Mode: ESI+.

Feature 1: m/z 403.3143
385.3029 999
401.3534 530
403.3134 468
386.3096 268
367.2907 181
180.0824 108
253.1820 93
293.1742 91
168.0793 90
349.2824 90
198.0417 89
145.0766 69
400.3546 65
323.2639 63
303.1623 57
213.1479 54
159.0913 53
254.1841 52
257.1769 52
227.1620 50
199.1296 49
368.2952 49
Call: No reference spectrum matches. Formula: undetermined. Precursor loses H2O to 385.3029, 2 H2O to 367.2907. Small ions: 159.0913 C10H11N2+. Retention time: 267 s.

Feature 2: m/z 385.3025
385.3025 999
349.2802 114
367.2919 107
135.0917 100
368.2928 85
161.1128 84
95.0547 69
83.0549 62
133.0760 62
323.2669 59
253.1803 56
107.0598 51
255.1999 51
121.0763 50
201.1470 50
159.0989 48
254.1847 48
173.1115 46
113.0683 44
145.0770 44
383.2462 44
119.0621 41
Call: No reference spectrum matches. Formula: undetermined. Precursor loses 2 H2O to 349.2802. Small ions: 135.0917 C8H11N2+, 133.0760 C8H9N2+, 121.0763 C7H9N2+, 107.0598 C6H7N2+. Retention time: 266 s.

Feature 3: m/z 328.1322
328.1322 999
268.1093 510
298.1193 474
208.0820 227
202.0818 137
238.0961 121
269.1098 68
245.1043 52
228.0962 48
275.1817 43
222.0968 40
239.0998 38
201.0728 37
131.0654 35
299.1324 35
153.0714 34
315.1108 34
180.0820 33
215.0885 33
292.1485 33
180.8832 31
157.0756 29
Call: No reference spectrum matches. Formula: undetermined. Precursor loses CH2O to 298.1193, C2H4O2 to 268.1093. Small ions: 157.0756 C10H9N2+. Retention time: 265 s.

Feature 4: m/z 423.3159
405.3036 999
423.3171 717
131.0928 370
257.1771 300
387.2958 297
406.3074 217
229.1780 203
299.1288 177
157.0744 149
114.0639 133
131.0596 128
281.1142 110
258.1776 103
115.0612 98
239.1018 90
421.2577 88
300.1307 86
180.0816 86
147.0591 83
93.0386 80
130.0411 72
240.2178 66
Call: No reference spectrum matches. Formula: undetermined. Precursor loses H2O to 405.3036. Small ions: 131.0596 C8H7N2+. Retention time: 268 s.

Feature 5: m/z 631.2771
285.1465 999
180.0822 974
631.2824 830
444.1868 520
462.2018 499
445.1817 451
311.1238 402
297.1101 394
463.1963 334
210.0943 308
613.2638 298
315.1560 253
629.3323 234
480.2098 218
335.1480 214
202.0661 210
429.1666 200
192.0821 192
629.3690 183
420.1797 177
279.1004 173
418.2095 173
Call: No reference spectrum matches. Formula: undetermined. Precursor loses H2O to 613.2638. Retention time: 263 s.

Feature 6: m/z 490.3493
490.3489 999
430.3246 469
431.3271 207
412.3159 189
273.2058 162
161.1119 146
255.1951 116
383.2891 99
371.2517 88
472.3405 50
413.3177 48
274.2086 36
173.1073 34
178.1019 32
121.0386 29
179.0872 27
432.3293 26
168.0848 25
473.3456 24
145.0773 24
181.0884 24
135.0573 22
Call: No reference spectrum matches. Formula: undetermined. Precursor loses C2H4O2 to 430.3246. Small ions: 173.1073 C11H13N2+. Retention time: 243 s.

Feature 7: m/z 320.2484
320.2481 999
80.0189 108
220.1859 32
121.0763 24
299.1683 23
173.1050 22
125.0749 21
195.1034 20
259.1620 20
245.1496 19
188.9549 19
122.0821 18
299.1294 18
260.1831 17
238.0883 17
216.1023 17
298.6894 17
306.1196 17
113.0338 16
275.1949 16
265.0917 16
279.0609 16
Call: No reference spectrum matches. Formula: undetermined. Small ions: 113.0338 C4H5N2O2+. Retention time: 261 s.

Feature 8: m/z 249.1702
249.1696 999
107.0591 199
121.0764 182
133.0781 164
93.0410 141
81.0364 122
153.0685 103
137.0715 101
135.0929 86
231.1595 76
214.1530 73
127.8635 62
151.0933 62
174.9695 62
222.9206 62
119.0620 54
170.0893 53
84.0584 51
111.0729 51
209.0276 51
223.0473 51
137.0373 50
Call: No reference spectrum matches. Formula: undetermined. Precursor loses H2O to 231.1595. Small ions: 121.0764 C7H9N2+. Retention time: 245 s.

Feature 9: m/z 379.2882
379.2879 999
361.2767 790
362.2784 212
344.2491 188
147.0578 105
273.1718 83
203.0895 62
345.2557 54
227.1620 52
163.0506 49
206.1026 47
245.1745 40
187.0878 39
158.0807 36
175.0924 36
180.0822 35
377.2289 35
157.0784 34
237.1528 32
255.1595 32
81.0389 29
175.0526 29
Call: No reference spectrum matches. Ranked ion formulas (unconfirmed): C20H43O4S+ (score 0.10, explains 32%). Precursor loses H2O to 361.2767, H2O + NH3 to 344.2491. Retention time: 255 s.

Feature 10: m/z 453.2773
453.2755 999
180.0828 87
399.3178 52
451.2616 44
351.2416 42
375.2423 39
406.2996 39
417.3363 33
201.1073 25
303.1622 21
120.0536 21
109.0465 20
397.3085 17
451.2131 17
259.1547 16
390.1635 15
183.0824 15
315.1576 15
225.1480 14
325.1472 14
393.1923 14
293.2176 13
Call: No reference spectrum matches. Formula: undetermined. Retention time: 251 s.

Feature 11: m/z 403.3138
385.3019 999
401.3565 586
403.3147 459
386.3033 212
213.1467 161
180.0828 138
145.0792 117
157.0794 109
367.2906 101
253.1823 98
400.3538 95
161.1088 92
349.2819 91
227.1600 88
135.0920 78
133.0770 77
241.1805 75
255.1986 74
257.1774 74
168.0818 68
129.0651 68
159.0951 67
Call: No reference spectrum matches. Formula: undetermined. Precursor loses H2O to 385.3019, 2 H2O to 367.2906. Small ions: 135.0920 C8H11N2+, 129.0651 C5H9N2O2+. Retention time: 266 s.

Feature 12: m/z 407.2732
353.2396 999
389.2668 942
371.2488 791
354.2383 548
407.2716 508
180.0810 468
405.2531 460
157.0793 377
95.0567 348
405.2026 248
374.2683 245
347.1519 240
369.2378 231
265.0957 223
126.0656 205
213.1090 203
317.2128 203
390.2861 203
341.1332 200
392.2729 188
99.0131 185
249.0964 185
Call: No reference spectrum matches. Formula: undetermined. Precursor loses 2 H2O to 371.2488, 3 H2O to 353.2396. Small ions: 126.0656 C5H8N3O+. Retention time: 247 s.

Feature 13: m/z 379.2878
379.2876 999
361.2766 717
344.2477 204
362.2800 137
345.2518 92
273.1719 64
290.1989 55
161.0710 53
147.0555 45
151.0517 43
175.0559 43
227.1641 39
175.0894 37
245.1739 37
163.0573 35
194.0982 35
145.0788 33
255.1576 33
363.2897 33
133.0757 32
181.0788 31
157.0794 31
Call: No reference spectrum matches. Formula: undetermined. Precursor loses H2O to 361.2766, H2O + NH3 to 344.2477. Retention time: 254 s.

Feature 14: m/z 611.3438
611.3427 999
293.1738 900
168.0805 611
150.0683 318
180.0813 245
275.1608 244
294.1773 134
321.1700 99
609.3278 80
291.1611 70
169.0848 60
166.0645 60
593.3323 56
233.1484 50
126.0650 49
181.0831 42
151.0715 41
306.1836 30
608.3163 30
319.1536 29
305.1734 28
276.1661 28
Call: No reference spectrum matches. Formula: undetermined. Retention time: 247 s.

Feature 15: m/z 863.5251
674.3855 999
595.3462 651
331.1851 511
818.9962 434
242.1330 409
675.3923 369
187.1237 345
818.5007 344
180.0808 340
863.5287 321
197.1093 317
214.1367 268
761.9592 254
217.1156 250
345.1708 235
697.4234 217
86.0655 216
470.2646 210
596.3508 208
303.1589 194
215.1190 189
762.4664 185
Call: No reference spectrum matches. Formula: undetermined. Precursor loses CH3NO to 818.5007. Retention time: 261 s.

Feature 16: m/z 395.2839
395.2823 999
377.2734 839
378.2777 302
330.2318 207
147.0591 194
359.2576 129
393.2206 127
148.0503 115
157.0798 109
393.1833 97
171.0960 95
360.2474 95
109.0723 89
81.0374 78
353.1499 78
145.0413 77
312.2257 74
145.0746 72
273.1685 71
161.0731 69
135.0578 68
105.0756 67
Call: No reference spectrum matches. Ranked ion formulas (unconfirmed): C22H40N2O2P+ (score 0.09, explains 34%). Retention time: 249 s.

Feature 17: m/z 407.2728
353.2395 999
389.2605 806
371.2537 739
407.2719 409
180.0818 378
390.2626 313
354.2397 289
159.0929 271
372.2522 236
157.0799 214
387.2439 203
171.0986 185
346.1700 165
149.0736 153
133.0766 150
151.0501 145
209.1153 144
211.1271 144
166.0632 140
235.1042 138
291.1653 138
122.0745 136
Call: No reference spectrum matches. Formula: undetermined. Precursor loses H2O to 389.2605, 3 H2O to 353.2395. Retention time: 246 s.

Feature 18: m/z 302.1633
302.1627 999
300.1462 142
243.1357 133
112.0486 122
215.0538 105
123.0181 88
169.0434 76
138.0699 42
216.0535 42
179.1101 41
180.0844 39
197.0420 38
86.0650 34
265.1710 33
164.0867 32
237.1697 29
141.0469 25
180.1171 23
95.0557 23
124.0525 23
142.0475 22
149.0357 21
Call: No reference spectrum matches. Formula: undetermined. Retention time: 249 s.

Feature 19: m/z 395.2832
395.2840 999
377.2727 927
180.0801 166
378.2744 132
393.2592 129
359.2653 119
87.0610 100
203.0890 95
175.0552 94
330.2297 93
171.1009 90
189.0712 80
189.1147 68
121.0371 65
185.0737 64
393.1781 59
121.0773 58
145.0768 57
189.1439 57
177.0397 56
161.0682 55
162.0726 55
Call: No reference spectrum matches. Formula: undetermined. Retention time: 249 s.

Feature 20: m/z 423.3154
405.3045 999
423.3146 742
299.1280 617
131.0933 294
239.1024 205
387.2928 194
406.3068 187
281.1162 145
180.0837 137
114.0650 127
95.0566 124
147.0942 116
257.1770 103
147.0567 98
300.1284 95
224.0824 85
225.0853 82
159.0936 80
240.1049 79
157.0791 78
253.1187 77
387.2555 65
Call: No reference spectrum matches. Formula: undetermined. Precursor loses 2 H2O to 387.2928. Retention time: 269 s.

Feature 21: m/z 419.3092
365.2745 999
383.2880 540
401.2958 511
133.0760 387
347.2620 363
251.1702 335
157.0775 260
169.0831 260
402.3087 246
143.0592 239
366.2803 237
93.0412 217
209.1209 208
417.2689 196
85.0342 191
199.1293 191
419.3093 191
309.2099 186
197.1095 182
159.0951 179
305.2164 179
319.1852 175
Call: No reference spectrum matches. Formula: undetermined. Precursor loses H2O to 401.2958, 3 H2O to 365.2745. Small ions: 133.0760 C8H9N2+. Retention time: 248 s.

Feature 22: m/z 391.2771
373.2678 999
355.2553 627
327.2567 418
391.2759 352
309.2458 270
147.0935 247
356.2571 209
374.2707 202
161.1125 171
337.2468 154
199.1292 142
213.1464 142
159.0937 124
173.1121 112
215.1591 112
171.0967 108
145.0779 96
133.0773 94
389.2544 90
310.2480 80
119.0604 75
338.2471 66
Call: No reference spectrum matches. Formula: undetermined. Precursor loses 2 H2O to 355.2553. Small ions: 119.0604 C7H7N2+. Retention time: 285 s.

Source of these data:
Organism or sample type: Homo sapiens
Instrument: maXis
Sample metadata: material: feces on swab; treatment: storage in 95% ethanol
Project: 20200205 FecalKit LCMS Evaluation
Tags: fecal, swabs
